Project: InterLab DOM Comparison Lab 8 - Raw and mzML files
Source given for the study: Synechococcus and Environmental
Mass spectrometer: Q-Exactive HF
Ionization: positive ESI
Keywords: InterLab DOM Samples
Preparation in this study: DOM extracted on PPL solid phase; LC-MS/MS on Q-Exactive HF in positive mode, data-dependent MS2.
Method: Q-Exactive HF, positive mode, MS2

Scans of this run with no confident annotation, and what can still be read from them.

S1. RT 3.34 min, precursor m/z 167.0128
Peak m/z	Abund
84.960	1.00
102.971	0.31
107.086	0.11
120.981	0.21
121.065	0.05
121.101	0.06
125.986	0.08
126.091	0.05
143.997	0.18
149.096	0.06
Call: Reads as inorganic or metal-containing ion.

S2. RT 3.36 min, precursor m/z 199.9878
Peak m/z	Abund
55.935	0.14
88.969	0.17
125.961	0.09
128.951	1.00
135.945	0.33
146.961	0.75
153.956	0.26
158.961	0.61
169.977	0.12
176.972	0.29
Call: Reads as inorganic or metal-containing ion.

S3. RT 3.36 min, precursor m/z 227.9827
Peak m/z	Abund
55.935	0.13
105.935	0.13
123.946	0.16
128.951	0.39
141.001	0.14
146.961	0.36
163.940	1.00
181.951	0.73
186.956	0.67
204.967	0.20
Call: Reads as inorganic or metal-containing ion.

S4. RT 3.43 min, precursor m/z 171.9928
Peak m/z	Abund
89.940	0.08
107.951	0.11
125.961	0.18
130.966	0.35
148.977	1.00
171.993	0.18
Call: Reads as inorganic or metal-containing ion.

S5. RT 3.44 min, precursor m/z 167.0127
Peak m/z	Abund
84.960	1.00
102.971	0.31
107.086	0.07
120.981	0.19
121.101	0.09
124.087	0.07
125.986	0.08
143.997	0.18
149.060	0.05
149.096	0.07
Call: Reads as inorganic or metal-containing ion.

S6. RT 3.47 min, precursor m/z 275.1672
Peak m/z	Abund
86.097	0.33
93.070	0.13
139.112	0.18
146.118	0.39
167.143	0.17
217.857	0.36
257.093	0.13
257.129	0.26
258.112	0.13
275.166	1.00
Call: Low-mass fragments fit 167.143 C11H19O+, 146.118 C7H16NO2+, 139.112 C9H15O+. Formula: undetermined. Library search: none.

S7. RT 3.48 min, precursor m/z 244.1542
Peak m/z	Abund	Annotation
74.061	0.41	C3H8NO+
128.071	0.35	C6H10NO2+
152.071	0.41
198.076	0.46
209.117	0.62	C12H17O3+ loss of H2O + NH3
219.212	0.49
219.225	0.68
226.107	0.62
227.091	0.39
244.155	1.00	C12H22NO4+ (precursor)
Call: Tentative composition C12H22NO4+.

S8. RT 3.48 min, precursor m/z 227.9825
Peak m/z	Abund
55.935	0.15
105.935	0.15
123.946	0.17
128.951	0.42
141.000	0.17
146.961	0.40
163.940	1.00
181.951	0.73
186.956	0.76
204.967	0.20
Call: Reads as inorganic or metal-containing ion.

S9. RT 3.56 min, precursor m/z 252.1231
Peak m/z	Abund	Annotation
206.081	0.05	C11H12NO3+ loss of C2H6O
206.117	0.15	C12H16NO2+ loss of CH2O2
206.154	0.06
216.832	0.09
216.845	0.05
220.097	0.04	C12H14NO3+ loss of CH4O
224.127	0.05
234.076	0.09
234.112	0.40	C13H16NO3+ loss of H2O
252.123	1.00	C13H18NO4+ (precursor)
Call: C13H18NO4+; most likely C13H17NO4 as [M+H]+. No structure assigned.

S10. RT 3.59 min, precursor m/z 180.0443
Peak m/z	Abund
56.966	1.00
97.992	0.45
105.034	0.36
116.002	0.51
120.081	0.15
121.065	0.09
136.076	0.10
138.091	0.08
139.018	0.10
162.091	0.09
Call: Likely calcium adduct ion: CaC6H10N3O+.

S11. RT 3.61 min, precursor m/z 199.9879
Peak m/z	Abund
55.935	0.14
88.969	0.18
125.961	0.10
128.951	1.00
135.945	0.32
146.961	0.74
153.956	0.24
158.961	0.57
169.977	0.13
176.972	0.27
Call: Reads as inorganic or metal-containing ion.

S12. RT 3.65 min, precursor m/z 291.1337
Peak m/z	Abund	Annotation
124.076	0.13	C7H10NO+
226.110	0.18	C14H14N2O+•
230.118	0.07	C14H16NO2+ loss of CH3NO2
240.126	0.41
245.129	0.35	C14H17N2O2+ loss of CH2O2
246.112	0.15	C14H16NO3+ loss of CH3NO
255.149	0.43
273.124	0.41	C15H17N2O3+ loss of H2O
274.107	0.23	C15H16NO4+ loss of NH3
291.133	1.00	C15H19N2O4+ (precursor)
Call: The ion is C15H19N2O4+.

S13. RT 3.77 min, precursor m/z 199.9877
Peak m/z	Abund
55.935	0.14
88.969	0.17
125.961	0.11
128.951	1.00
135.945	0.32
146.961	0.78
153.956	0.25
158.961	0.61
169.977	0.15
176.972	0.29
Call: Reads as inorganic or metal-containing ion.

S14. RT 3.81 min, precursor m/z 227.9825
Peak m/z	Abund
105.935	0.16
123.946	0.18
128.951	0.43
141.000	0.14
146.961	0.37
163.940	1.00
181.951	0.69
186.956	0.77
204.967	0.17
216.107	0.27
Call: Reads as inorganic or metal-containing ion.

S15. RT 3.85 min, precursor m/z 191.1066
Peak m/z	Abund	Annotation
105.963	1.00
131.086	0.20	C10H11+ loss of C2H4O2
135.081	0.19	C9H11O+ loss of C3H4O
145.065	0.19	C10H9O+ loss of C2H6O
145.101	0.37	C11H13+ loss of CH2O2
149.953	0.35
163.075	0.28	C10H11O2+ loss of C2H4
163.112	0.19	C11H15O+ loss of CO
167.963	0.34
191.107	0.99	C12H15O2+ (precursor)
Call: Tentative composition C12H15O2+.
